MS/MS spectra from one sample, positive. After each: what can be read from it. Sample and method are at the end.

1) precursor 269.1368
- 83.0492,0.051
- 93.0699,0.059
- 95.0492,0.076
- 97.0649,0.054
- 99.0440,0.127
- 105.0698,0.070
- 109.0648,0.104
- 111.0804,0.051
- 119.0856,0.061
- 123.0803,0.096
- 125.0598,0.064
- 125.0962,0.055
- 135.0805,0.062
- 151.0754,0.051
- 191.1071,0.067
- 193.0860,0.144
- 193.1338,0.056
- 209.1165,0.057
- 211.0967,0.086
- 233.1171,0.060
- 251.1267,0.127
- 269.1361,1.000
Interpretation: The ion is C12H22NaO5+. This ion alone may not settle the call. Retention 2.4 min.
Fragment ions: m/z 83.0492 C5H7O+; m/z 93.0699 C7H9+; m/z 95.0492 C6H7O+; m/z 97.0649 C6H9O+; m/z 99.0440 C5H7O2+; m/z 105.0698 C8H9+; m/z 109.0648 C7H9O+; m/z 111.0804 C7H11O+; m/z 119.0856 C9H11+; m/z 125.0598 C7H9O2+; m/z 151.0754 C9H11O2+; m/z 191.1071 C12H15O2+ loss of H7NaO3; m/z 209.1165 C12H17O3+ loss of H5NaO2; m/z 269.1361 precursor

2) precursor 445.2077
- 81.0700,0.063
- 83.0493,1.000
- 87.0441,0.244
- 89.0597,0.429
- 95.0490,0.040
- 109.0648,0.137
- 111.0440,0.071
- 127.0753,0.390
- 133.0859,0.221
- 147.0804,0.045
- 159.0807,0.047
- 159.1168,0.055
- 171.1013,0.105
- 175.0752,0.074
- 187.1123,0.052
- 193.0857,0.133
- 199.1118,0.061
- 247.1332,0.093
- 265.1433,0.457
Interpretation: C21H33O10+; most likely C21H32O10 as [M+H]+. No structure assigned. Retention 2.5 min.
Fragment ions: m/z 81.0700 C6H9+; m/z 83.0493 C5H7O+; m/z 87.0441 C4H7O2+; m/z 89.0597 C4H9O2+; m/z 95.0490 C6H7O+; m/z 109.0648 C7H9O+; m/z 111.0440 C6H7O2+; m/z 127.0753 C7H11O2+; m/z 133.0859 C6H13O3+; m/z 147.0804 C10H11O+; m/z 159.0807 C11H11O+; m/z 159.1168 C12H15+; m/z 171.1013 C9H15O3+; m/z 175.0752 C11H11O2+; m/z 187.1123 C13H15O+; m/z 193.0857 C11H13O3+; m/z 199.1118 C14H15O+; m/z 247.1332 C15H19O3+; m/z 265.1433 C15H21O4+

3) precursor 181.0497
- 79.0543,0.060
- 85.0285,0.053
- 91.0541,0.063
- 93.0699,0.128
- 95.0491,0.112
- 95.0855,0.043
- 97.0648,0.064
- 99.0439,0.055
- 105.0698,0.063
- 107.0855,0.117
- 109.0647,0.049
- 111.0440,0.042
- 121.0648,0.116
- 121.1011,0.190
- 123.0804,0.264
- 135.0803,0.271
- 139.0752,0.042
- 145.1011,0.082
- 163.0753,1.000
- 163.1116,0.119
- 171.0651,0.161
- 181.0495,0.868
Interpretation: The ion is C9H9O4+. May be an in-source fragment. Much of the strong signal is not assigned to this ion. Retention 2.3 min.

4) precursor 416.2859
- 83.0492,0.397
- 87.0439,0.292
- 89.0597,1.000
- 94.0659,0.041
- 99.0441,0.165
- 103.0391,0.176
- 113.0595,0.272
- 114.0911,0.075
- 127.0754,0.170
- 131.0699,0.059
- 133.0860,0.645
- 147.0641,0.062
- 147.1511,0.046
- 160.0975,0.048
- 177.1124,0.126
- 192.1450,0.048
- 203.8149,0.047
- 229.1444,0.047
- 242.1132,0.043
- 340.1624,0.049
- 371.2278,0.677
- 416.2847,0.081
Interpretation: C18H42NO9+; most likely C18H38O9 as [M+NH4]+. No structure assigned. A better scan would help confirm this. Retention 2.4 min.
Fragment ions: m/z 83.0492 C5H7O+; m/z 87.0439 C4H7O2+; m/z 89.0597 C4H9O2+; m/z 99.0441 C5H7O2+; m/z 103.0391 C4H7O3+; m/z 113.0595 C6H9O2+; m/z 127.0754 C7H11O2+; m/z 131.0699 C6H11O3+; m/z 133.0860 C6H13O3+; m/z 160.0975 C7H14NO3+; m/z 177.1124 C8H17O4+; m/z 371.2278 C16H35O9+ loss of C2H7N; m/z 416.2847 precursor

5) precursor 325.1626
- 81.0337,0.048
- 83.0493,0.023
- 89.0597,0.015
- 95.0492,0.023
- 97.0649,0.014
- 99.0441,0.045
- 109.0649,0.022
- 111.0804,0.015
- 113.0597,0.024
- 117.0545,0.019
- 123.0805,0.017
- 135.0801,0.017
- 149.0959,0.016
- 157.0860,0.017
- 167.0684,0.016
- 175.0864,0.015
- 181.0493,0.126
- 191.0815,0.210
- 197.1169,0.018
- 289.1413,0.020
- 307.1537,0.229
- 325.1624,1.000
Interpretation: Ion formula probably C15H26NaO6+. A better scan would help confirm this. Retention 2.4 min.

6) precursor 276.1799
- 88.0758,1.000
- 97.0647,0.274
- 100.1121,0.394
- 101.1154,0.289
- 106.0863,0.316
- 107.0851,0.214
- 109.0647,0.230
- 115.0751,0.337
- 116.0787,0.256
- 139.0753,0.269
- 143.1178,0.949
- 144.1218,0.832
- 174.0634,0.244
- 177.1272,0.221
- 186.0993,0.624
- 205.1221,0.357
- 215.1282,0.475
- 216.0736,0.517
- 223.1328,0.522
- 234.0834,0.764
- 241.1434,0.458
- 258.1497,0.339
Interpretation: The ion is C13H26NO5+. A better scan would help confirm this. Retention 2.5 min.
Fragment ions: m/z 97.0647 C6H9O+; m/z 107.0851 C8H11+; m/z 109.0647 C7H9O+; m/z 115.0751 C6H11O2+; m/z 139.0753 C8H11O2+; m/z 177.1272 C12H17O+ loss of CH9NO4; m/z 205.1221 C13H17O2+ loss of H9NO3; m/z 215.1282 C11H19O4+ loss of C2H7NO; m/z 223.1328 C13H19O3+ loss of 2 H2O + NH3; m/z 241.1434 C13H21O4+ loss of H2O + NH3

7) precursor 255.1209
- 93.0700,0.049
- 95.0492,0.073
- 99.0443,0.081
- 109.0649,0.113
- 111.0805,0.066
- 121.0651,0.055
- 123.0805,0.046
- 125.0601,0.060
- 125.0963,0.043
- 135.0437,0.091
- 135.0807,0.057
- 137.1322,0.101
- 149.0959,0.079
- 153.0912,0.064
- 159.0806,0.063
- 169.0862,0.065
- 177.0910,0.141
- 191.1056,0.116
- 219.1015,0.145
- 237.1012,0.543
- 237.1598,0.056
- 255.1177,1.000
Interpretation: Precursor loses CH2O2 + H2O to 191.1056. By mass alone: 149.0959 C10H13O+, 137.1322 C10H17+, 111.0805 C7H11O+, 109.0649 C7H9O+, 99.0443 C5H7O2+, 95.0492 C6H7O+, 93.0700 C7H9+. Formula: undetermined. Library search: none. Retention 2.4 min.

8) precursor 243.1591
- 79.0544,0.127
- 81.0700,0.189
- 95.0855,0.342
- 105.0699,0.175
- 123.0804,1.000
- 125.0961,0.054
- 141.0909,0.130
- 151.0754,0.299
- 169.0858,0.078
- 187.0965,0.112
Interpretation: C13H23O4+; most likely C13H22O4 as [M+H]+. No structure assigned. Retention 2.4 min.
Fragment ions: m/z 79.0544 C6H7+; m/z 81.0700 C6H9+; m/z 95.0855 C7H11+; m/z 105.0699 C8H9+; m/z 141.0909 C8H13O2+; m/z 169.0858 C9H13O3+ loss of C4H10O; m/z 187.0965 C9H15O4+ loss of C4H8

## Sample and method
Species named by the depositors: Homo sapiens
Mass spectrometer: Q Exactive
Sample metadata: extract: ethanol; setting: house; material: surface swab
Project: Homechem LCMS data
Keywords: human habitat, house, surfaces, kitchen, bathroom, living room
